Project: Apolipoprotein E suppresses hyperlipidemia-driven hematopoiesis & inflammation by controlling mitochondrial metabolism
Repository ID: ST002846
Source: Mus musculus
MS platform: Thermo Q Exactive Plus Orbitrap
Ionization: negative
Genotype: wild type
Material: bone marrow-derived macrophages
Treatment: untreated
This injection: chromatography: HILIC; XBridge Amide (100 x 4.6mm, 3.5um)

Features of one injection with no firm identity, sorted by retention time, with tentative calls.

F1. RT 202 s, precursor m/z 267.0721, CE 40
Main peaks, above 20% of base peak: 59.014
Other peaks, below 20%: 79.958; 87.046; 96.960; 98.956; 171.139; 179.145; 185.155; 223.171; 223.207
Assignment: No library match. Tentative formulas, best first: C9H15O9- 0.23; C10H19O4S2- 0.15. By mass alone: 87.046 C4H7O2-, 59.014 C2H3O2-. The spectrum may be mixed.

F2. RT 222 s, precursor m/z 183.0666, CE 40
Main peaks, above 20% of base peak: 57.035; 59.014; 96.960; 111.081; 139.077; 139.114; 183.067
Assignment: Best ion formula, uncertain: C9H11O4-. A better scan would help confirm this. The spectrum may be mixed.

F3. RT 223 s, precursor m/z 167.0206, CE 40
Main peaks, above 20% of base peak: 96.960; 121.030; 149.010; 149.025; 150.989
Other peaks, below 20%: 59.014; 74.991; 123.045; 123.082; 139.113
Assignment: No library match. No formula scored well. Losses from the precursor: H2O to 149.010. By mass alone: 59.014 C2H3O2-. The spectrum may be mixed.

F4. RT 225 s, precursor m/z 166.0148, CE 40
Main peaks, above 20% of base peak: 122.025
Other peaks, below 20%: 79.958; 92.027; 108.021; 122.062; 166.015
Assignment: [M-H]- of C7H5NO4; best candidate, uncertain: 4-Nitrobenzoic acid, O=C(O)c1ccc([N+](=O)[O-])cc1. Estimated probability 0.51.
Candidates for C7H5NO4 [M-H]-, with the chance of each: 4-Nitrobenzoic acid, O=C(O)c1ccc([N+](=O)[O-])cc1: 0.51; 3-Nitrobenzoic acid, O=C(O)c1cccc([N+](=O)[O-])c1: 0.03; something else: 0.46
Fragment ions: 122.025 = C6H4NO2- loss of CO2; 166.015 = precursor

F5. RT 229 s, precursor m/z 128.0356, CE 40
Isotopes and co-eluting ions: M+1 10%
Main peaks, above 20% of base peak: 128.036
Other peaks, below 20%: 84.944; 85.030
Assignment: Best ion formula, uncertain: C5H6NO3-.

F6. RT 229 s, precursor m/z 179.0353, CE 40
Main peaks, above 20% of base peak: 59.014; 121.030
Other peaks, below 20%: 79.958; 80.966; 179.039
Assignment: Likely Aspirin, CC(=O)Oc1ccccc1C(=O)O (C9H8O4, [M-H]-). Estimated probability 0.80. The spectrum may be mixed.
Candidates for C9H8O4 [M-H]-, with the chance of each: Aspirin, CC(=O)Oc1ccccc1C(=O)O: 0.80; something else: 0.20
Fragment ions: 59.014 = C2H3O2- acetate or sugar cross-ring ion; 121.030 = C7H5O2- loss of C2H2O2

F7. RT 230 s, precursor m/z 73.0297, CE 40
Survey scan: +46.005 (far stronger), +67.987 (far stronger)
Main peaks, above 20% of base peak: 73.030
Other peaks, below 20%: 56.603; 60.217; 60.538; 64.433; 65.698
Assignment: Best ion formula, uncertain: C3H5O2-. A better scan would help confirm this.

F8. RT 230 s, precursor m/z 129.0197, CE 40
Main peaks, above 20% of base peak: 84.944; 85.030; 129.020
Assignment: The ion is C5H5O4-. A better scan would help confirm this. The spectrum may be mixed.

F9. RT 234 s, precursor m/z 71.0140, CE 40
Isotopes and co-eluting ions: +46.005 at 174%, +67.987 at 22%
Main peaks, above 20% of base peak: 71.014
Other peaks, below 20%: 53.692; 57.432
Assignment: The ion is C3H3O2-. A better scan would help confirm this.

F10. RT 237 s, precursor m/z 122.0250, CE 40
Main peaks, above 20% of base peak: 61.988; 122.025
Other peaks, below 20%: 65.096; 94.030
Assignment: Best ion formula, uncertain: C6H4NO2-. A better scan would help confirm this. The spectrum may be mixed.

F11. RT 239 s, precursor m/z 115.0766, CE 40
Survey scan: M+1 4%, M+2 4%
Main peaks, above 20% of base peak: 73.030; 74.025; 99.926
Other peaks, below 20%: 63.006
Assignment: C6H11O2-; most likely C6H12O2 as [M-H]-. No structure assigned. Some main peaks are unassigned, so the spectrum may be mixed.

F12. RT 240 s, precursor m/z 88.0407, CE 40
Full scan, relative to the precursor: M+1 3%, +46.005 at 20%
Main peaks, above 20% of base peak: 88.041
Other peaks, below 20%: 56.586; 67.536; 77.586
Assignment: The ion is C3H6NO2-. A better scan would help confirm this.

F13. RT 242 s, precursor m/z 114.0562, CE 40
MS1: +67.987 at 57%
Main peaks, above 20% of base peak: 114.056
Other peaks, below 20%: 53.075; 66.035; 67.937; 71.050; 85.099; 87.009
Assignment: Best ion formula, uncertain: C5H8NO2-.

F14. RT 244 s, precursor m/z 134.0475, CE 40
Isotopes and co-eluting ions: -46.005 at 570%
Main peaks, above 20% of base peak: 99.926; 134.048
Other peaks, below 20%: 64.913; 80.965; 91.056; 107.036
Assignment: Best ion formula, uncertain: C5H4N5-.

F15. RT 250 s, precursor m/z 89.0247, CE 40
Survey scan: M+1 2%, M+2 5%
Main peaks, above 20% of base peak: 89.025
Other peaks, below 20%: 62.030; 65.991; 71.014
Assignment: C3H5O3-; most likely C3H6O3 as [M-H]-. No structure assigned.

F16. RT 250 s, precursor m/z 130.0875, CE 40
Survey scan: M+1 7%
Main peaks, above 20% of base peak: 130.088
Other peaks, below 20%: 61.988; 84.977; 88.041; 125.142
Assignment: The ion is C6H12NO2-.

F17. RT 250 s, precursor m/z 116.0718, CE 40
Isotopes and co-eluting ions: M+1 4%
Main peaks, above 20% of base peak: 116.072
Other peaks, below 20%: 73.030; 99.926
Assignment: Best ion formula, uncertain: C5H10NO2-. Estimated probability 0.89.
Fragment ions: 73.030 = C3H5O2- loss of C2H5N; 116.072 = precursor

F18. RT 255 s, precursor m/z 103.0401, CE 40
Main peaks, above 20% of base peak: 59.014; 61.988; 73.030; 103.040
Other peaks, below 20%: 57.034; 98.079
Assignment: The ion is C4H7O3-. Some main peaks are unassigned, so the spectrum may be mixed.

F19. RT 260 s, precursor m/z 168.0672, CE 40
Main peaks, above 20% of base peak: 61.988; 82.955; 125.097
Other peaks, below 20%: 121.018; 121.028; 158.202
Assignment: Best ion formula, uncertain: C8H10NO3-. A better scan would help confirm this. Some main peaks are unassigned, so the spectrum may be mixed. The spectrum may be mixed.

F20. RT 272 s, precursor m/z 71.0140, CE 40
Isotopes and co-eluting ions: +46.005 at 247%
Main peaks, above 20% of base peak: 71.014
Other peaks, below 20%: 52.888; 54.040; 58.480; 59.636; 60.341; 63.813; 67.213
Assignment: The ion is C3H3O2-. A better scan would help confirm this.

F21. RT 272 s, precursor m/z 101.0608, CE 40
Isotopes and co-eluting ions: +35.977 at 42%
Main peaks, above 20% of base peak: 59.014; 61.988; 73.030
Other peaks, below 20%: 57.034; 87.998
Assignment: The ion is C5H9O2-. Some main peaks are unassigned, so the spectrum may be mixed.

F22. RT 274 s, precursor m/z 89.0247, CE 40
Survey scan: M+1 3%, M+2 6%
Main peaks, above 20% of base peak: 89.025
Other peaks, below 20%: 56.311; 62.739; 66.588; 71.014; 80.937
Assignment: The ion is C3H5O3-. A better scan would help confirm this.

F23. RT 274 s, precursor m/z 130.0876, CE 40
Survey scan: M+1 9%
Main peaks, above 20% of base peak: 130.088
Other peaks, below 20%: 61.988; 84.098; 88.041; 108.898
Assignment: The ion is C6H12NO2-.

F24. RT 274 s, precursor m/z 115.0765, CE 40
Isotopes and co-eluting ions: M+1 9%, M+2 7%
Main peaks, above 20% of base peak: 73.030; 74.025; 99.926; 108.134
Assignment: C6H11O2-; most likely C6H12O2 as [M-H]-. No structure assigned. Some main peaks are unassigned, so the spectrum may be mixed.

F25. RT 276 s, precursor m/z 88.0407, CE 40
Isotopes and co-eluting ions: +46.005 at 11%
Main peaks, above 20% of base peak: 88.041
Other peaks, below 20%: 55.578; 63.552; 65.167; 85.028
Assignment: Best ion formula, uncertain: C3H6NO2-. A better scan would help confirm this.

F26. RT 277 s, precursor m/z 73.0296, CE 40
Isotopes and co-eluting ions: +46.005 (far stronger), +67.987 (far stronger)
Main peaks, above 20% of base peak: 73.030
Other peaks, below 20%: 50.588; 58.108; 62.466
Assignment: The ion is C3H5O2-. A better scan would help confirm this.

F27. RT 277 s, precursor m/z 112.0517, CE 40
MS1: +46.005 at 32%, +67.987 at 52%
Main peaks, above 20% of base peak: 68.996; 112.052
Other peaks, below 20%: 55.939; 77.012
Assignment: The ion is C4H6N3O-.

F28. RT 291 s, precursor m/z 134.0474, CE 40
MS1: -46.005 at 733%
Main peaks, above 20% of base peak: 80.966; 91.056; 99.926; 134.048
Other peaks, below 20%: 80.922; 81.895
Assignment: Best ion formula, uncertain: C5H4N5-. Some main peaks are unassigned, so the spectrum may be mixed.

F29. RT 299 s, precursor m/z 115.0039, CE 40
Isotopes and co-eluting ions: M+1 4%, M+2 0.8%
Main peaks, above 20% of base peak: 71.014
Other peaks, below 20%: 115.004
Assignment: C4H3O4-; most likely C4H4O4 as [M-H]-. No structure assigned. A better scan would help confirm this. Estimated probability 0.85.
Candidates for C4H4O4 [M-H]-, with the chance of each: Fumaric acid, O=C(O)C=CC(=O)O: 0.37; 2-oxooxetane-3-carboxylic acid, O=C(O)C1COC1=O: 0.09; 3-hydroxy-4-oxobut-2-enoic acid, O=CC(O)=CC(=O)O: 0.05; something else: 0.49
Fragment ions: 71.014 = C3H3O2- loss of CO2; 115.004 = precursor

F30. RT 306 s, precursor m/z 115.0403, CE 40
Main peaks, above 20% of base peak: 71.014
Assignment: C5H7O3-; most likely C5H8O3 as [M-H]-. No structure assigned. Estimated probability 0.88. The spectrum may be mixed.
Candidates for C5H8O3 [M-H]-, with the chance of each: 4-hydroxy-3-methylbut-2-enoic acid, CC(=CC(=O)O)CO: 0.22; 2-Oxopentanoic acid, CCCC(=O)C(=O)O: 0.10; 4-methyloxetane-2-carboxylic acid, CC1CC(C(=O)O)O1: 0.09; Hydroxyethyl acrylate, C=CC(=O)OCCO: 0.05; something else: 0.54
Fragment ions: 71.014 = C3H3O2- loss of C2H4O

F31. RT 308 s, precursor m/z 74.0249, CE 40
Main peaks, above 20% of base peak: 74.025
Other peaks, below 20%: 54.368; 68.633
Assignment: The ion is C2H4NO2-. Possibly formed in the source.

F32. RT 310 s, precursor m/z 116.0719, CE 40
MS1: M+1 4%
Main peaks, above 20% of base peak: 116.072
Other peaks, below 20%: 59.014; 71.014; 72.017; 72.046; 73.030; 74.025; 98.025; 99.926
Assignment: The ion is C5H10NO2-.

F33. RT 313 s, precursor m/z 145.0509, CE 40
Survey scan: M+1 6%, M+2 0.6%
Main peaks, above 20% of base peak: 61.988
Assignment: The ion is C6H9O4-. Some main peaks are unassigned, so the spectrum may be mixed.

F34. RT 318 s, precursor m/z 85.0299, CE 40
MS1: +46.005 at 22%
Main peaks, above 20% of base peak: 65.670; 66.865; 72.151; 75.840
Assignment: The ion is C4H5O2-. This ion alone may not settle the call. Some main peaks are unassigned, so the spectrum may be mixed.
